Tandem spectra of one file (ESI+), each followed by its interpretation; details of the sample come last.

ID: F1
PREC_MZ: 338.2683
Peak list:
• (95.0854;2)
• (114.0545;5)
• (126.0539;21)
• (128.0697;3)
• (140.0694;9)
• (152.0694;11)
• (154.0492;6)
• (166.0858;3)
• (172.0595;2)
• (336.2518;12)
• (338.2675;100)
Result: [M+H]+ of C20H35NO3; probably CCCCCCCCCCCCCC(=O)c1c(O)c(C)n(C)c1O or a near isomer. RT 13.8 min.
Peak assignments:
338.2675: precursor
166.0858: C9H12NO2+
154.0492: C7H8NO3+
152.0694: C8H10NO2+
140.0694: C7H10NO2+
128.0697: C6H10NO2+
126.0539: C6H8NO2+
114.0545: C5H8NO2+
95.0854: C7H11+
Ranked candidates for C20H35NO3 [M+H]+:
CCCCCCCCCCCCCC(=O)c1c(O)c(C)n(C)c1O: 19%
CC(C)CCCCCCCCCCC(O)=C1C(=O)C(C)N(C)C1=O (in silico): 7%
3-(1-hydroxypentadecylidene)-1-methylpyrrolidine-2,4-dione, CCCCCCCCCCCCCCC(O)=C1C(=O)CN(C)C1=O: 5%
CCC(C)CCCCCCCCCCC(O)=C1C(=O)CN(C)C1=O: 4%
other: 65%

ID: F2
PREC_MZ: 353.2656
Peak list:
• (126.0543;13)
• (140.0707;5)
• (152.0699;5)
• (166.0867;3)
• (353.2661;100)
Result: Composition C19H38NaO4+; not identified further. Another ion of the same compound would help confirm this. RT 14.0 min.

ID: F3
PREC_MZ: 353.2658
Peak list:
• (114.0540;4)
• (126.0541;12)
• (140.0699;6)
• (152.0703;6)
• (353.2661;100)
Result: Composition C19H38NaO4+; not identified further. Another ion of the same compound would help confirm this. RT 14.0 min.

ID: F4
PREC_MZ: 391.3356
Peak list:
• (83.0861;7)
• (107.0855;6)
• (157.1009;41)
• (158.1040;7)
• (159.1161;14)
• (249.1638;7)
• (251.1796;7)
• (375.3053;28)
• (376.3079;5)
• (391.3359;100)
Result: Best ion formula, uncertain: C29H43+. Another ion of the same compound would help confirm this. RT 14.3 min.
Peak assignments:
391.3359: precursor
251.1796: C19H23+
249.1638: C19H21+
159.1161: C12H15+
157.1009: C12H13+
107.0855: C8H11+
83.0861: C6H11+

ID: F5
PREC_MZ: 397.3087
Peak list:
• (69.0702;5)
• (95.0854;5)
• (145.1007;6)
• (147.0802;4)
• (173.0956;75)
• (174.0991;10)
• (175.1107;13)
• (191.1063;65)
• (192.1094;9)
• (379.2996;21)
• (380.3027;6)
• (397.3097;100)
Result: C27H41O2+; most likely C27H40O2 as [M+H]+. No structure assigned. Likely class: Steroids and steroid derivatives. RT 14.4 min.
Peak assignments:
397.3097: precursor
379.2996: C27H39O+
191.1063: C12H15O2+
175.1107: C12H15O+
173.0956: C12H13O+
147.0802: C10H11O+
145.1007: C11H13+
95.0854: C7H11+
69.0702: C5H9+
Ranked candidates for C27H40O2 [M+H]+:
CC(C)=CCCC(C)C1CCC2C3=C(CCC21C)C1(C)CCC(O)CC1=CC3=O (in silico): 13%
other: 87%

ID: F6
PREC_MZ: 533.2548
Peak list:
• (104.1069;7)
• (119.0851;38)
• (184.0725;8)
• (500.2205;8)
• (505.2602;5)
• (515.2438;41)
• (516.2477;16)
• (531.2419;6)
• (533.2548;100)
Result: C33H33N4O3+; most likely C33H32N4O3 as [M+H]+. No structure assigned. RT 14.8 min.
Peak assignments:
533.2548: precursor
515.2438: C33H31N4O2+
505.2602: C32H33N4O2+
500.2205: C32H28N4O2+•
119.0851: C9H11+
104.1069: C5H14NO+

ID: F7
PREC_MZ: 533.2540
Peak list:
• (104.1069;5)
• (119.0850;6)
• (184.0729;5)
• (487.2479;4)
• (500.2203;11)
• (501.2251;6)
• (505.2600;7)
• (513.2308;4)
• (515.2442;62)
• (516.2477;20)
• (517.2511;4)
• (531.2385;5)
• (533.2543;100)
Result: Best ion formula, uncertain: C33H33N4O3+. RT 14.9 min.
Peak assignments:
533.2543: precursor
515.2442: C33H31N4O2+
505.2600: C32H33N4O2+
500.2203: C32H28N4O2+•
487.2479: C32H31N4O+
119.0850: C9H11+
104.1069: C5H14NO+

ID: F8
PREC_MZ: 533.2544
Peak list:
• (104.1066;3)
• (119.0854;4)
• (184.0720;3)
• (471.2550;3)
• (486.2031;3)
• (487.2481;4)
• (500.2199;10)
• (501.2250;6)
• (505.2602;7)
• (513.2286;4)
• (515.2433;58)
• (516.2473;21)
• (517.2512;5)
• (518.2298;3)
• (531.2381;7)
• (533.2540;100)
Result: Best ion formula, uncertain: C33H33N4O3+. RT 14.9 min.
Peak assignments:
533.2540: precursor
515.2433: C33H31N4O2+
505.2602: C32H33N4O2+
500.2199: C32H28N4O2+•
487.2481: C32H31N4O+
471.2550: C32H31N4+
119.0854: C9H11+
104.1066: C5H14NO+

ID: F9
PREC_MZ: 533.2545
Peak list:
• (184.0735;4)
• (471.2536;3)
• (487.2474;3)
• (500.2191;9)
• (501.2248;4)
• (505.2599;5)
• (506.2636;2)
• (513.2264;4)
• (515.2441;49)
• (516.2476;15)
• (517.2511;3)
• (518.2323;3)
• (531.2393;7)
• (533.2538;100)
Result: Best ion formula, uncertain: C33H33N4O3+. RT 14.9 min.
Peak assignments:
533.2538: precursor
515.2441: C33H31N4O2+
505.2599: C32H33N4O2+
500.2191: C32H28N4O2+•
487.2474: C32H31N4O+
471.2536: C32H31N4+

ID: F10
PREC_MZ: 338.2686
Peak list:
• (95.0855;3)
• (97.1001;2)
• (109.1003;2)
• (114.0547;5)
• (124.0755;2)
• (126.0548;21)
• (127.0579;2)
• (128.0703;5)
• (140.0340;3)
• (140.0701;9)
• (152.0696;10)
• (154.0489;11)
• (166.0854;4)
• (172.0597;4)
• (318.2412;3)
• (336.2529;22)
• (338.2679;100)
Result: Composition C20H36NO3+; not identified further. Likely class: Organooxygen compounds. RT 14.9 min.
Peak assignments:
338.2679: precursor
166.0854: C9H12NO2+
154.0489: C7H8NO3+
152.0696: C8H10NO2+
140.0701: C7H10NO2+
140.0340: C6H6NO3+
128.0703: C6H10NO2+
126.0548: C6H8NO2+
124.0755: C7H10NO+
114.0547: C5H8NO2+
109.1003: C8H13+
97.1001: C7H13+
95.0855: C7H11+

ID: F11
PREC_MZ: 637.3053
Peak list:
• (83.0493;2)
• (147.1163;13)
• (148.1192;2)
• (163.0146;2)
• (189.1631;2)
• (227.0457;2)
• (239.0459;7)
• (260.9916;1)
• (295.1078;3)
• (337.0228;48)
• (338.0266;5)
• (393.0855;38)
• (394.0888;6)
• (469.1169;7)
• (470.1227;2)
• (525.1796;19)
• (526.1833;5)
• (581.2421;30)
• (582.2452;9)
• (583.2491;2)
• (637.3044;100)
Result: Best ion formula, uncertain: C33H51O8P2+. RT 15.0 min.
Peak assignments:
637.3044: precursor
581.2421: C29H43O8P2+
525.1796: C25H35O8P2+
469.1169: C21H27O8P2+
393.0855: C15H23O8P2+
337.0228: C11H15O8P2+
295.1078: C15H20O4P+
239.0459: C11H12O4P+
163.0146: C5H8O4P+
147.1163: C11H15+
83.0493: C5H7O+
Ranked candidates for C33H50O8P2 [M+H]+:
CC(C)(C)c1ccc(OP2(=O)OCC3(CO2)COP(=O)(Oc2ccc(C(C)(C)C)cc2C(C)(C)C)OC3)c(C(C)(C)C)c1: 47%
other: 53%

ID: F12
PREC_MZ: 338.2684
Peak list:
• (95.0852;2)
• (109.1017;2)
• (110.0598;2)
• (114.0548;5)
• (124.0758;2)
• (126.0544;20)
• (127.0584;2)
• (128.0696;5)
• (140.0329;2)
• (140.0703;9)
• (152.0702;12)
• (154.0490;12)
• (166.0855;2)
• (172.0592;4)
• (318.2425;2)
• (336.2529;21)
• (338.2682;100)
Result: Composition C20H36NO3+; not identified further. RT 15.0 min.
Peak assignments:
338.2682: precursor
166.0855: C9H12NO2+
154.0490: C7H8NO3+
152.0702: C8H10NO2+
140.0703: C7H10NO2+
140.0329: C6H6NO3+
128.0696: C6H10NO2+
126.0544: C6H8NO2+
124.0758: C7H10NO+
114.0548: C5H8NO2+
110.0598: C6H8NO+
109.1017: C8H13+
95.0852: C7H11+

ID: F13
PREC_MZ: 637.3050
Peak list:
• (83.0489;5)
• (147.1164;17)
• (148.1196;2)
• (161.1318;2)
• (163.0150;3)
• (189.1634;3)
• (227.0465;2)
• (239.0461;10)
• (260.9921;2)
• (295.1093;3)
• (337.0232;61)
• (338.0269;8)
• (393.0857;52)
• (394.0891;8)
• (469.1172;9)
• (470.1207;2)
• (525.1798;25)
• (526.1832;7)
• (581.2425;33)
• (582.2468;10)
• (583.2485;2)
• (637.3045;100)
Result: Best ion formula, uncertain: C33H51O8P2+. RT 15.0 min.
Peak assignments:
637.3045: precursor
581.2425: C29H43O8P2+
525.1798: C25H35O8P2+
469.1172: C21H27O8P2+
393.0857: C15H23O8P2+
337.0232: C11H15O8P2+
295.1093: C15H20O4P+
239.0461: C11H12O4P+
189.1634: C14H21+
163.0150: C5H8O4P+
147.1164: C11H15+
83.0489: C5H7O+
Ranked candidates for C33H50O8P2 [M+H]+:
CC(C)(C)c1ccc(OP2(=O)OCC3(CO2)COP(=O)(Oc2ccc(C(C)(C)C)cc2C(C)(C)C)OC3)c(C(C)(C)C)c1: 47%
other: 53%

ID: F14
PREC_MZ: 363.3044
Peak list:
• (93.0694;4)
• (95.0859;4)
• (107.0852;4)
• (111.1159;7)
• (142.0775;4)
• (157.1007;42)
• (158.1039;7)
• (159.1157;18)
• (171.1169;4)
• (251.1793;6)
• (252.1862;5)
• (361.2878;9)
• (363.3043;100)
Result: Best ion formula, uncertain: C27H39+. RT 15.0 min.
Peak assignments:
363.3043: precursor
252.1862: C19H24+•
251.1793: C19H23+
171.1169: C13H15+
159.1157: C12H15+
157.1007: C12H13+
142.0775: C11H10+•
111.1159: C8H15+
107.0852: C8H11+
95.0859: C7H11+
93.0694: C7H9+
Ranked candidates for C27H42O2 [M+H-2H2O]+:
CC(C)=CCCC(C)C1CCC2C3=CC=C4CC(O)CC(O)C4(C)C3CCC21C: 18%
CC(C)=CCCC(C)C1CCC2C(C=CC3=C(C)C(O)CC(O)C3)=CCCC21C: 7%
CC(C)CC=CC(C)C1CCC2C3=CC=C4C(O)C(O)CCC4(C)C3CCC21C (in silico): 3%
other: 72%

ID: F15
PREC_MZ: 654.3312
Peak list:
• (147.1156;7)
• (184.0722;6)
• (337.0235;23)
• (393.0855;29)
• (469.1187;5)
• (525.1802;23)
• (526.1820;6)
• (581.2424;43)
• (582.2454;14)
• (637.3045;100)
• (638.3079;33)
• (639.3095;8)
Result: Best ion formula, uncertain: C33H54NO8P2+. The call may need more than this one scan. RT 15.0 min.
Peak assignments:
637.3045: C33H51O8P2+
581.2424: C29H43O8P2+
525.1802: C25H35O8P2+
393.0855: C15H23O8P2+
337.0235: C11H15O8P2+
147.1156: C11H15+
Ranked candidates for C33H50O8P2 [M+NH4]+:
CC(C)(C)c1ccc(OP2(=O)OCC3(CO2)COP(=O)(Oc2ccc(C(C)(C)C)cc2C(C)(C)C)OC3)c(C(C)(C)C)c1: 34%
other: 66%

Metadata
Sample origin: Dictyonella (sponge)
Study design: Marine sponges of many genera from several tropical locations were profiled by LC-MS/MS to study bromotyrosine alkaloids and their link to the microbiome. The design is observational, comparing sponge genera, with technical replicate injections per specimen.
Run details: method: C18 reversed phase, positive ESI, Bruker ImpactII Qq-TOF; extract: dichloromethane-methanol (1:1); material: frozen sponge tissue; setting: Solomon Islands
Study: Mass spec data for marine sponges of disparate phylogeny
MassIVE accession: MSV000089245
